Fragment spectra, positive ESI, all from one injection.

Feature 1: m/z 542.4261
89.060 999 C4H9O2+
133.086 547 C6H13O3+
177.112 207 C8H17O4+
57.070 196 C4H9+
71.086 182 C5H11+
85.101 161 C6H13+
371.228 68 C16H35O9+ (C11H25N lost)
73.065 50 C4H9O+
87.044 43 C4H7O2+
447.349 37
107.071 35
97.102 35
99.117 35
117.092 34
Call: [M+NH4]+ of C27H56O9; a weak lead is CCCCCCCCCCCOCCOCCOCCOCCOCCOCCOCCOCCO or something close to it. Likely class: Organooxygen compounds. RT = 278 s.
Structure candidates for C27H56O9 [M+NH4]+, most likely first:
- 61% CCCCCCCCCCCOCCOCCOCCOCCOCCOCCOCCOCCO
- 39% something else

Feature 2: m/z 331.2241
331.226 999 C19H32NaO3+ (precursor)
119.085 426 C9H11+
91.054 84 C7H7+
171.014 81
124.087 76
95.086 76 C7H11+
81.070 64 C6H9+
58.065 64
83.086 64 C6H11+
212.238 63
240.271 60
163.148 57 C12H19+ (C7H13NaO3 lost)
107.085 46 C8H11+
165.129 46
Call: Ion formula probably C19H32NaO3+. Another ion of the same compound would help confirm this. RT = 289 s

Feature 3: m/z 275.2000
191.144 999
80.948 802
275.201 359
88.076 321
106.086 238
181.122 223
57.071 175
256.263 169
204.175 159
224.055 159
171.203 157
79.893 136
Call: Composition C18H27O2+; not identified further. This scan alone may not settle the call. RT = 275 s

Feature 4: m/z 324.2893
95.086 999 C7H11+
81.070 822 C6H9+
293.211 770
307.262 746 C20H35O2+ (NH3 lost)
109.101 738 C8H13+
57.070 500 C4H9+
123.117 423 C9H15+
67.055 377 C5H7+
80.948 349
121.101 297 C9H13+
69.070 293 C5H9+
147.117 281 C11H15+ (C9H23NO2 lost)
135.117 252 C10H15+ (C10H23NO2 lost)
83.086 248 C6H11+
Call: Likely formula C20H34O2 ([M+NH4]+, ion C20H38NO2+). RT = 283 s

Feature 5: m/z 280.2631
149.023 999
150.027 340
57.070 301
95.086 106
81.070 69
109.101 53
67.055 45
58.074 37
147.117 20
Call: Ion formula probably C18H34NO+. Some main peaks are unassigned, so the spectrum may be mixed. RT = 278 s

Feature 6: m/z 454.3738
89.060 999 C4H9O2+
133.086 529 C6H13O3+
283.175 232 C12H27O7+ (C11H25N lost)
57.070 199 C4H9+
71.086 187 C5H11+
85.101 166 C6H13+
177.112 166 C8H17O4+
437.348 93 C23H49O7+ (NH3 lost)
73.065 40 C4H9O+
239.148 33
243.232 31
99.117 29
447.348 28
195.123 26
Call: [M+NH4]+ of C23H48O7; a weak lead is CCCCCCCCCCCOCCOCCOCCOCCOCCOCCO or something close to it. Likely class: Organooxygen compounds. RT = 279 s.
Structure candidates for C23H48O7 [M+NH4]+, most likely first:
- 67% CCCCCCCCCCCOCCOCCOCCOCCOCCOCCO
- 33% something else

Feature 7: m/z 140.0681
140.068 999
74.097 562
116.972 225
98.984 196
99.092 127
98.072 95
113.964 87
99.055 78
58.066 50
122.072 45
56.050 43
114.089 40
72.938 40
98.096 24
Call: Fragments with one fitting formula: 99.055 C4H7N2O+, 58.066 C3H8N+, 56.050 C3H6N+. No confident formula. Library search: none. RT = 287 s

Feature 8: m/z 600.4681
89.060 999 C4H9O2+
133.086 649 C6H13O3+
177.112 205 C8H17O4+
415.253 172 C18H39O10+ (C12H27N lost)
87.044 23
73.065 22
467.428 21
Call: Likely Polidocanol, CCCCCCCCCCCCOCCOCCOCCOCCOCCOCCOCCOCCOCCO or a close isomer (C30H62O10, [M+NH4]+). RT = 289 s.
Structure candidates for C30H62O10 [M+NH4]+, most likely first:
- 86% Polidocanol, CCCCCCCCCCCCOCCOCCOCCOCCOCCOCCOCCOCCOCCO
- 14% something else

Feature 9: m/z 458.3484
89.060 999
315.180 928 C16H27O6+ (C9H21N lost)
121.065 855 C8H9O+
133.086 756
71.086 629 C5H11+
165.091 601 C10H13O2+
85.101 292 C6H13+
57.070 249 C4H9+
209.117 224 C12H17O3+
247.205 201 C17H27O+
441.324 190
291.232 163
177.112 132
93.070 114 C7H9+
Call: [M+NH4]+ of C25H44O6; a weak lead is CCCCCCCCCc1ccc(OCCOCCOCCOCCOCCO)cc1 or something close to it. Likely class: Benzene and substituted derivatives. RT = 284 s.
Structure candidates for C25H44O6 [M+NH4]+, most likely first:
- 28% CCCCCCC(C)(C)c1ccc(OCCOCCOCCOCCOCCO)cc1
- 14% CCCCCCCCCc1ccc(OCCOCCOCCOCCOCCO)cc1
- 58% something else

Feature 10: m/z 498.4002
89.060 999 C4H9O2+
133.086 624 C6H13O3+
57.070 200 C4H9+
177.112 177 C8H17O4+
327.201 172 C14H31O8+ (C11H25N lost)
85.101 155 C6H13+
71.086 144 C5H11+
481.373 61 C25H53O8+ (NH3 lost)
87.044 43 C4H7O2+
239.149 35
447.347 34
73.065 33
283.174 32
155.179 30
Call: [M+NH4]+ of C25H52O8; a weak lead is CCCCCCCCCCCOCCOCCOCCOCCOCCOCCOCCO or something close to it. RT = 278 s.
Structure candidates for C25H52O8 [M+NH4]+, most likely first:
- 70% CCCCCCCCCCCOCCOCCOCCOCCOCCOCCOCCO
- 30% something else

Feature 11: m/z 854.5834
89.060 999 C4H9O2+
133.086 662 C6H13O3+
71.086 343 C5H11+
291.231 301 C19H31O2+
87.044 266 C4H7O2+
247.206 198 C17H27O+
177.113 163 C8H17O4+
57.071 150 C4H9+
85.102 133 C6H13+
121.065 106 C8H9O+
175.097 101 C8H15O4+
131.071 62 C6H11O3+
147.081 52 C10H11O+
149.096 45 C10H13O+
Call: [M+NH4]+ of C43H80O15; a weak lead is CCCCCCCCCc1ccc(OCCOCCOCCOCCOCCOCCOCCOCCOCCOCCOCCOCCOCCOCCO)cc1 or something close to it. RT = 280 s.
Structure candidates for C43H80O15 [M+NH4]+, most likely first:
- 33% CCCCCCCCCc1ccc(OCCOCCOCCOCCOCCOCCOCCOCCOCCOCCOCCOCCOCCOCCO)cc1
- 6% CCC(C)CCC(CC)c1ccc(OCCOCCOCCOCCOCCOCCOCCOCCOCCOCCOCCOCCOCCOCCO)cc1
- 4% CCCCCCC(C)(C)c1ccc(OCCOCCOCCOCCOCCOCCOCCOCCOCCOCCOCCOCCOCCOCCO)cc1
- 57% something else

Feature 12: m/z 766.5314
89.060 999 C4H9O2+
133.086 677 C6H13O3+
71.086 327 C5H11+
87.044 289 C4H7O2+
291.232 253 C19H31O2+
247.205 197 C17H27O+
85.101 172 C6H13+
177.112 170 C8H17O4+
57.070 143 C4H9+
121.065 121 C8H9O+
131.071 94 C6H11O3+
147.080 88 C10H11O+
165.091 62 C10H13O2+
135.080 50 C9H11O+
Call: [M+NH4]+ of C39H72O13; a weak lead is CCCCCCCCCc1ccc(OCCOCCOCCOCCOCCOCCOCCOCCOCCOCCOCCOCCO)cc1 or something close to it. RT = 282 s.
Structure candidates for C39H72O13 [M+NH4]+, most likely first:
- 33% CCCCCCCCCc1ccc(OCCOCCOCCOCCOCCOCCOCCOCCOCCOCCOCCOCCO)cc1
- 4% CCCCCCC(C)(C)c1ccc(OCCOCCOCCOCCOCCOCCOCCOCCOCCOCCOCCOCCO)cc1
- 63% something else

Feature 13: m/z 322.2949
89.060 999
151.097 812 C6H15O4+ (C11H25N lost)
57.070 270 C4H9+
71.086 206 C5H11+
85.101 153 C6H13+
133.086 146
305.270 103 C17H37O4+ (NH3 lost)
107.070 79 C4H11O3+
80.948 50
Call: Likely 2-[2-(2-undecoxyethoxy)ethoxy]ethanol, CCCCCCCCCCCOCCOCCOCCO or a close isomer (C17H36O4, [M+NH4]+). RT = 280 s.
Structure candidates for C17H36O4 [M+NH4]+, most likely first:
- 72% 2-[2-(2-undecoxyethoxy)ethoxy]ethanol, CCCCCCCCCCCOCCOCCOCCO
- 28% something else

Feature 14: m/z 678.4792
89.060 999 C4H9O2+
133.086 628 C6H13O3+
71.086 322 C5H11+
291.231 260 C19H31O2+
247.205 199 C17H27O+
85.101 188 C6H13+
87.044 181 C4H7O2+
121.065 176 C8H9O+
177.112 175 C8H17O4+
57.070 123 C4H9+
147.080 104 C10H11O+
165.091 101 C10H13O2+
131.070 69 C6H11O3+
149.097 62 C10H13O+
Call: [M+NH4]+ of C35H64O11; a weak lead is CCCCCCCCCc1ccc(OCCOCCOCCOCCOCCOCCOCCOCCOCCOCCO)cc1 or something close to it. RT = 284 s.
Structure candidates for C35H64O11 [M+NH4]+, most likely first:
- 18% CCCCCCCCCc1ccc(OCCOCCOCCOCCOCCOCCOCCOCCOCCOCCO)cc1
- 14% CCCCCCC(C)(C)c1ccc(OCCOCCOCCOCCOCCOCCOCCOCCOCCOCCO)cc1
- 6% CC(C)CC(C)CC(C)c1ccc(OCCOCCOCCOCCOCCOCCOCCOCCOCCOCCO)cc1
- 62% something else

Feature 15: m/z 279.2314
149.023 999
95.086 254 C7H11+ (C11H20O2 lost)
69.070 233 C5H9+
67.055 224 C5H7+
81.070 213 C6H9+ (C12H22O2 lost)
57.070 205 C4H9+
135.117 183 C10H15+ (C8H16O2 lost)
153.128 180 C10H17O+ (C8H14O lost)
109.101 172 C8H13+ (C10H18O2 lost)
93.070 170 C7H9+ (C11H22O2 lost)
279.230 166 C18H31O2+ (precursor)
121.102 139 C9H13+ (C9H18O2 lost)
83.086 136 C6H11+ (C12H20O2 lost)
107.085 135 C8H11+ (C10H20O2 lost)
Call: Composition C18H31O2+; not identified further. RT = 285 s

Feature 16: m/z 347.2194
347.220 999 C19H32NaO4+ (precursor)
95.085 113 C7H11+
119.085 71 C9H11+
328.405 68
64.978 62
Call: [M+Na]+ of C19H32O4; a weak lead is Lichesterinic acid, CCCCCCCCCCCCCC1OC(=O)C(C)=C1C(=O)O or something close to it. RT = 289 s.
Structure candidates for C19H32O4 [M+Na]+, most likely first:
- 60% Lichesterinic acid, CCCCCCCCCCCCCC1OC(=O)C(C)=C1C(=O)O
- 40% something else

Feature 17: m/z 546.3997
89.060 999
133.086 696
71.086 380 C5H11+
121.065 336 C8H9O+
291.231 266 C19H31O2+
165.091 258 C10H13O2+
247.205 231 C17H27O+
85.101 218 C6H13+
177.112 182
57.070 160 C4H9+
403.233 149 C20H35O8+ (C9H21N lost)
529.374 119 C29H53O8+ (NH3 lost)
87.044 111 C4H7O2+
147.080 105 C10H11O+
Call: [M+NH4]+ of C29H52O8; a weak lead is CCCCCCCCCc1ccc(OCCOCCOCCOCCOCCOCCOCCO)cc1 or something close to it. Likely class: Benzene and substituted derivatives. RT = 286 s.
Structure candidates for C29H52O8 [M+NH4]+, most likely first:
- 22% CCCCCCCCCc1ccc(OCCOCCOCCOCCOCCOCCOCCO)cc1
- 18% CCCCCCC(C)(C)c1ccc(OCCOCCOCCOCCOCCOCCOCCO)cc1
- 60% something else

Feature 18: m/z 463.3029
463.303 999 C25H44NaO6+ (precursor)
89.060 119
133.086 47
111.042 34 C4H8NaO2+
337.161 30 C16H26NaO6+ (C9H18 lost)
177.112 16
71.086 12 C5H11+
57.070 12 C4H9+
215.089 11 C8H16NaO5+
199.093 9 C8H16NaO4+
286.311 9
377.191 9
369.865 8
127.037 8 C4H8NaO3+
Call: [M+Na]+ of C25H44O6; a weak lead is CCCCCCCCCc1ccc(OCCOCCOCCOCCOCCO)cc1 or something close to it. Likely class: Benzene and substituted derivatives. Another ion of the same compound would help confirm this. RT = 286 s

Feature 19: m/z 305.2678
89.060 999
91.054 845 C7H7+
212.237 390
151.097 354 C6H15O4+ (C11H22 lost)
57.071 309 C4H9+
58.066 270
71.086 265 C5H11+
90.977 252
133.086 126
147.118 105 C11H15+ (C6H22O4 lost)
213.242 99
159.117 75
80.948 66
85.101 65 C6H13+
Call: [M+H]+ of C17H36O4; a weak lead is 2-[2-(2-undecoxyethoxy)ethoxy]ethanol, CCCCCCCCCCCOCCOCCOCCO or something close to it. Likely class: Organooxygen compounds. RT = 282 s.
Structure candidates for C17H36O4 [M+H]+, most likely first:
- 64% 2-[2-(2-undecoxyethoxy)ethoxy]ethanol, CCCCCCCCCCCOCCOCCOCCO
- 36% something else

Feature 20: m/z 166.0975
124.087 999 C6H10N3+ (C2H2O lost)
166.098 416 C8H12N3O+ (precursor)
84.960 197
69.034 173 C4H5O+ (C4H7N3 lost)
148.087 143 C8H10N3+ (H2O lost)
125.071 112 C6H9N2O+ (C2H3N lost)
107.060 93 C6H7N2+ (C2H5NO lost)
83.060 92 C4H7N2+ (C4H5NO lost)
125.082 88
85.029 82
83.049 63 C5H7O+ (C3H5N3 lost)
149.071 61 C8H9N2O+ (NH3 lost)
99.044 57
102.970 50
Call: Likely formula C8H11N3O ([M+H]+, ion C8H12N3O+). RT = 285 s

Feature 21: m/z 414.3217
271.154 999 C14H23O5+ (C9H21N lost)
121.065 638 C8H9O+
89.060 620
71.086 510 C5H11+
165.091 470 C10H13O2+
85.101 350 C6H13+
133.086 316
57.070 235 C4H9+
209.117 106 C12H17O3+
93.070 76 C7H9+
272.157 71
119.086 63 C9H11+
177.113 37
247.206 35
Call: [M+NH4]+ of C23H40O5; a weak lead is nonoxynol 4, CCCCCCCCCc1ccc(OCCOCCOCCOCCO)cc1 or something close to it. RT = 285 s.
Structure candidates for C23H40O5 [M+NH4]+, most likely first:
- 30% CCCCCCC(C)(C)c1ccc(OCCOCCOCCOCCO)cc1
- 19% nonoxynol 4, CCCCCCCCCc1ccc(OCCOCCOCCOCCO)cc1
- 51% something else

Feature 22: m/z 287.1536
180.081 999 C13H10N+ (C7H9N lost)
181.089 622 C13H11N+•
287.154 177 C20H19N2+ (precursor)
195.092 41 C13H11N2+ (C7H8 lost)
182.092 40
62.060 29
Call: Likely formula C20H18N2 ([M+H]+, ion C20H19N2+). RT = 281 s

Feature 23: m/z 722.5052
89.060 999 C4H9O2+
133.086 651 C6H13O3+
71.086 370 C5H11+
291.232 268 C19H31O2+
87.044 228 C4H7O2+
177.113 199 C8H17O4+
85.101 189 C6H13+
247.206 168 C17H27O+
57.070 151 C4H9+
121.065 138 C8H9O+
131.070 107 C6H11O3+
147.081 105 C10H11O+
165.091 82 C10H13O2+
175.096 57 C8H15O4+
Call: [M+NH4]+ of C37H68O12; a weak lead is CCCCCCCCCc1ccc(OCCOCCOCCOCCOCCOCCOCCOCCOCCOCCOCCO)cc1 or something close to it. Likely class: Phenol ethers. RT = 283 s.
Structure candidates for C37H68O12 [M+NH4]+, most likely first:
- 37% CCCCCCCCCc1ccc(OCCOCCOCCOCCOCCOCCOCCOCCOCCOCCOCCO)cc1
- 11% CCCCCCC(C)(C)c1ccc(OCCOCCOCCOCCOCCOCCOCCOCCOCCOCCOCCO)cc1
- 6% CCC(C)CCC(CC)c1ccc(OCCOCCOCCOCCOCCOCCOCCOCCOCCOCCOCCO)cc1
- 46% something else

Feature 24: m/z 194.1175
194.118 999 C11H16NO2+ (precursor)
135.044 522 C8H7O2+ (C3H9N lost)
58.066 172 C3H8N+ (C8H8O2 lost)
107.049 24 C7H7O+ (C4H9NO lost)
89.060 24
136.047 18
Call: Likely formula C11H16NO2 ([M]+, ion C11H16NO2+). RT = 286 s.
Structure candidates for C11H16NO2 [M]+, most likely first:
- 57% (4-carboxyphenyl)methyl-trimethylazanium, C[N+](C)(C)Cc1ccc(C(=O)O)cc1
- 6% (3-carboxyphenyl)methyl-trimethylazanium, C[N+](C)(C)Cc1cccc(C(=O)O)c1
- 37% something else

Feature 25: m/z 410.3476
89.060 999
133.086 579
239.149 491 C10H23O6+ (C11H25N lost)
57.070 184 C4H9+
71.086 172 C5H11+
85.101 130 C6H13+
393.321 108 C21H45O6+ (NH3 lost)
177.112 89
151.097 51 C6H15O4+
80.948 37
195.123 28
107.070 25
Call: [M+NH4]+ of C21H44O6; a weak lead is 2-[2-[2-[2-(2-undecoxyethoxy)ethoxy]ethoxy]ethoxy]ethanol, CCCCCCCCCCCOCCOCCOCCOCCOCCO or something close to it. Likely class: Organooxygen compounds. RT = 279 s.
Structure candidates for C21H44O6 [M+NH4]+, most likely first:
- 58% 2-[2-[2-[2-(2-undecoxyethoxy)ethoxy]ethoxy]ethoxy]ethanol, CCCCCCCCCCCOCCOCCOCCOCCOCCO
- 6% CC(C)CCCCCCCCOCCOCCOCCOCCOCCO
- 5% CCCCCCCC(C)CCOCCOCCOCCOCCOCCO
- 5% CCC(C)CCCCCCCOCCOCCOCCOCCOCCO
- 26% something else

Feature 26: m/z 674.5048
89.060 999 C4H9O2+
133.086 579 C6H13O3+
71.086 203 C5H11+
177.112 203 C8H17O4+
85.101 180 C6H13+
57.070 160 C4H9+
87.044 150 C4H7O2+
117.091 99 C6H13O2+
447.348 42
73.065 31
99.117 26
221.140 25
155.181 23
657.500 22
Call: [M+NH4]+ of C33H68O12; a weak lead is CCCCCCCCCCCOCCOCCOCCOCCOCCOCCOCCOCCOCCOCCOCCO or something close to it. Likely class: Organooxygen compounds. RT = 276 s.
Structure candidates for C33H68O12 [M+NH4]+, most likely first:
- 66% CCCCCCCCCCCOCCOCCOCCOCCOCCOCCOCCOCCOCCOCCOCCO
- 34% something else

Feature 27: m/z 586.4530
89.060 999 C4H9O2+
133.086 567 C6H13O3+
57.070 213 C4H9+
85.101 203 C6H13+
71.086 185 C5H11+
177.112 170 C8H17O4+
73.065 66 C4H9O+
117.091 62 C6H13O2+
415.254 54 C18H39O10+ (C11H25N lost)
87.044 53 C4H7O2+
99.117 46 C7H15+
155.179 35
243.231 34
97.101 32
Call: [M+NH4]+ of C29H60O10; a weak lead is CCCCCCCCCCCOCCOCCOCCOCCOCCOCCOCCOCCOCCO or something close to it. Likely class: Organooxygen compounds. RT = 277 s.
Structure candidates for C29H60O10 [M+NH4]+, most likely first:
- 62% CCCCCCCCCCCOCCOCCOCCOCCOCCOCCOCCOCCOCCO
- 38% something else

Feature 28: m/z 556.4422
89.060 999 C4H9O2+
133.086 716 C6H13O3+
371.228 287 C16H35O9+ (C12H27N lost)
177.112 258 C8H17O4+
327.203 48 C14H31O8+
87.044 25
283.175 22
134.089 21
221.139 21
Call: Likely Octaethylene glycol monododecyl ether, CCCCCCCCCCCCOCCOCCOCCOCCOCCOCCOCCOCCO or a close isomer (C28H58O9, [M+NH4]+). Likely class: Organooxygen compounds. RT = 290 s.
Structure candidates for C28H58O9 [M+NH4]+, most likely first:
- 75% Octaethylene glycol monododecyl ether, CCCCCCCCCCCCOCCOCCOCCOCCOCCOCCOCCOCCO
- 25% something else

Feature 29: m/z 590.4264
89.060 999
133.086 618
71.086 355 C5H11+
291.231 280 C19H31O2+
121.065 250 C8H9O+
85.101 216 C6H13+
247.206 200 C17H27O+
165.091 175 C10H13O2+
177.112 171
57.070 155 C4H9+
87.044 145 C4H7O2+
147.080 97 C10H11O+
131.070 61 C6H11O3+
573.400 60 C31H57O9+ (NH3 lost)
Call: [M+NH4]+ of C31H56O9; a weak lead is CCCCCCCCCc1ccc(OCCOCCOCCOCCOCCOCCOCCOCCO)cc1 or something close to it. RT = 285 s.
Structure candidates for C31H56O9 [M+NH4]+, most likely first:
- 30% CCCCCCCCCc1ccc(OCCOCCOCCOCCOCCOCCOCCOCCO)cc1
- 20% CCCCCCC(C)(C)c1ccc(OCCOCCOCCOCCOCCOCCOCCOCCO)cc1
- 50% something else

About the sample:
Source given for the study: environmental samples
Acquired on: Q Exactive
Preparation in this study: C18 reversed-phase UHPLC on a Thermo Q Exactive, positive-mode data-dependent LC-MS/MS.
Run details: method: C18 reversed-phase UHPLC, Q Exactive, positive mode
Project: EMP 500 Metabolomics
